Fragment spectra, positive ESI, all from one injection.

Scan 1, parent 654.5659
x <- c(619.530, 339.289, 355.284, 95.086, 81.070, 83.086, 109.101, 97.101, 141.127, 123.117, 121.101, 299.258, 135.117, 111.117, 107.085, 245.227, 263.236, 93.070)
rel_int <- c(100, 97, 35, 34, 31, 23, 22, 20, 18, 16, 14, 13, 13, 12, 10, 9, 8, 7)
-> Mass differences fit H2O + NH3 to 619.530. Tentative composition C39H76NO6+. Elutes at 8.3 min.

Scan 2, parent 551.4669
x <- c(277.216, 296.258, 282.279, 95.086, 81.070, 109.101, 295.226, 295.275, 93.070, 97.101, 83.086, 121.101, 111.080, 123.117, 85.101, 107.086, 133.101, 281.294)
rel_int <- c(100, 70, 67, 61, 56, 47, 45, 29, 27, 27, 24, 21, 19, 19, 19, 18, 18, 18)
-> Tentative composition C34H63O5+. Another ion of the same compound would help confirm this. (p = 0.73). Elutes at 7.5 min.

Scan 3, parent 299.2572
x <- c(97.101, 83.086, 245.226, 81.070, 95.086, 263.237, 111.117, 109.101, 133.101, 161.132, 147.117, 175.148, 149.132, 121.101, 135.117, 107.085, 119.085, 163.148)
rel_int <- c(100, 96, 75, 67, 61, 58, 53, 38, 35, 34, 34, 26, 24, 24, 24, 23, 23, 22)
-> Mass differences fit 2 H2O to 263.237, 3 H2O to 245.226. Likely formula C18H34O3 ([M+H]+, ion C18H35O3+). (p = 0.80). Elutes at 7.9 min.
Candidates for C18H34O3 [M+H]+, with the chance of each: FA 18:1+1O, CCCCCCCCC1OC1CCCCCCCC(=O)O, p=0.31; 10-Oxooctadecanoic acid, CCCCCCCCC(=O)CCCCCCCCC(=O)O, p=0.05; 12-Oxooctadecanoic acid, CCCCCCC(=O)CCCCCCCCCCC(=O)O, p=0.04; none of these, p=0.60

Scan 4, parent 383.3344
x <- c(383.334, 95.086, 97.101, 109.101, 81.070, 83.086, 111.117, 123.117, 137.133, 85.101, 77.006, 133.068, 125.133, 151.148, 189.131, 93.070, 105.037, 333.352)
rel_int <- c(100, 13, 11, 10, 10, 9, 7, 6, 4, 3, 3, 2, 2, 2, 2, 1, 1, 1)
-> Small ions: 109.101 C8H13+, 97.101 C7H13+, 95.086 C7H11+. Candidate ion formulas, none certain: C24H47OS+ (100% of fragment height). Elutes at 7.5 min.

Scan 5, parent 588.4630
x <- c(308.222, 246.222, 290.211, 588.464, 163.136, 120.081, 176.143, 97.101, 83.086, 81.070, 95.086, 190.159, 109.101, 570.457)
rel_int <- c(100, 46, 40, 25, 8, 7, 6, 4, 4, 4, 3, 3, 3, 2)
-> Peaks explained: 308.222 C18H30NO3+, 290.211 C18H28NO2+, 246.222 C17H28N+, 120.081 C8H10N+. Tentative composition C36H62NO5+. (p = 0.59). Elutes at 7.2 min.

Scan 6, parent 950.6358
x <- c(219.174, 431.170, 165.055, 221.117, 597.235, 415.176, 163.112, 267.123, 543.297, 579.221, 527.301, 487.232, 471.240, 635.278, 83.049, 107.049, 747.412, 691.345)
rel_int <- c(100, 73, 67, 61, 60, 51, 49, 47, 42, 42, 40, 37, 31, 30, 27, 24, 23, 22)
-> Small ions: 163.112 C11H15O+, 107.049 C7H7O+, 83.049 C5H7O+. Elutes at 7.5 min.

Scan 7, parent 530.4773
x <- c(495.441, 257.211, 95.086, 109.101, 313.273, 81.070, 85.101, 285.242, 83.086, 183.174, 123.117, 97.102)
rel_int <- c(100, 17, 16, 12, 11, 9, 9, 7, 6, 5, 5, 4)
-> Mass differences fit H2O + NH3 to 495.441. Tentative composition C31H64NO5+. Elutes at 8.3 min.

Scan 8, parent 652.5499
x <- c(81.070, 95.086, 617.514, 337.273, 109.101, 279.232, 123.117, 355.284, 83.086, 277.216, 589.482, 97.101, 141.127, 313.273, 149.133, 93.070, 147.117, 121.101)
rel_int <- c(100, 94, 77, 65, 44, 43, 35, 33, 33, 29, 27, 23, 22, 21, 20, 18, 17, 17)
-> Mass differences fit H2O + NH3 to 617.514. Tentative composition C39H74NO6+. Elutes at 8.0 min.

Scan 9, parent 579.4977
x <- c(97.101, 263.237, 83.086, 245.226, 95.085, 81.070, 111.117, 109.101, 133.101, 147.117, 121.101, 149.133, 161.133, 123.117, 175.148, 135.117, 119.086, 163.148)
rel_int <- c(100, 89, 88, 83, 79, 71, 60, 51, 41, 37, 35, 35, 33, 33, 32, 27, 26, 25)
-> Main product ions: 263.237 C18H31O+, 245.226 C18H29+, 97.101 C7H13+, 95.085 C7H11+, 83.086 C6H11+, 81.070 C6H9+. Tentative composition C36H67O5+. (p = 0.52). Elutes at 7.6 min.
Candidates for C36H66O5 [M+H]+, with the chance of each: CCCCCCC(O)CC=CCCCCCCCC(=O)OC(CC=CCCCCCCCC(=O)O)CCCCCC, p=0.16; CCCCCCC(O)CC=CCCCCCCCC(=O)OC(=O)CCCCCCCC=CCC(O)CCCCCC, p=0.07; CCCCCCC(CC=CCCCCCCCC(=O)O)OC(CC=CCCCCCCCC(=O)O)CCCCCC, p=0.05; 10-[(Z)-10-hydroxyoctadec-12-enoyl]oxyoctadec-12-enoic acid, CCCCCC=CCC(O)CCCCCCCCC(=O)OC(CC=CCCCCC)CCCCCCCCC(=O)O, p=0.03; none of these, p=0.69

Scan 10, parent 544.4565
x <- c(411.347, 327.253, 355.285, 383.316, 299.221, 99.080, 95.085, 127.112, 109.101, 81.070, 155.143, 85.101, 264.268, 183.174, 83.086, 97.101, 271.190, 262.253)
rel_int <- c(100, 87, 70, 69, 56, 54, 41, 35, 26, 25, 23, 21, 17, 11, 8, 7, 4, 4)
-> Tentative composition C31H62NO6+. Elutes at 8.2 min.

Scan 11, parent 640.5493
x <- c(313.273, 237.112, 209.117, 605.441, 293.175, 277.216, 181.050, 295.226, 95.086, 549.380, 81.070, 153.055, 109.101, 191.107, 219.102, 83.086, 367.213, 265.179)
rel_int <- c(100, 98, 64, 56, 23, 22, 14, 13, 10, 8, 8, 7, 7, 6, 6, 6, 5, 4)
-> Fragments: 313.273 C19H37O3+, 293.175 C17H25O4+, 277.216 C18H29O2+, 237.112 C13H17O4+, 209.117 C12H17O3+, 181.050 C9H9O4+. Tentative composition C38H74NO6+. Elutes at 7.6 min.

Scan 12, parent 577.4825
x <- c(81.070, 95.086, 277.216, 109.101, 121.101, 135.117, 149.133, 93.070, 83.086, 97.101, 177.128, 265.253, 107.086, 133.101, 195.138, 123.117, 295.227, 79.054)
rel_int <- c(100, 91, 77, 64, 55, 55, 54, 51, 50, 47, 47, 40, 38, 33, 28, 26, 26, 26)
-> Tentative composition C36H65O5+. The call may need more than this one scan. (p = 0.60). Elutes at 7.5 min.

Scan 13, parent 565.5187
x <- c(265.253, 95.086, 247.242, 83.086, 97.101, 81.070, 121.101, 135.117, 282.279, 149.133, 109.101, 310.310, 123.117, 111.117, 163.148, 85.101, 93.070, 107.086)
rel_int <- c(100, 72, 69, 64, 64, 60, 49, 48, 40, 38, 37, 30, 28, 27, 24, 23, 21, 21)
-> Ion formula C36H69O4+; adduct and structure open. Class: Fatty Acyls. A better scan would help confirm this. (p = 0.93). Elutes at 9.4 min.

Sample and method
Sample origin: Homo sapiens
Acquired on: Q Exactive
Method: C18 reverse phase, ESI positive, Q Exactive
Clinical group: no disease reported
Extract: methanol-water (1:1)
Material: tooth powder
Title: phase2 1000 teeth
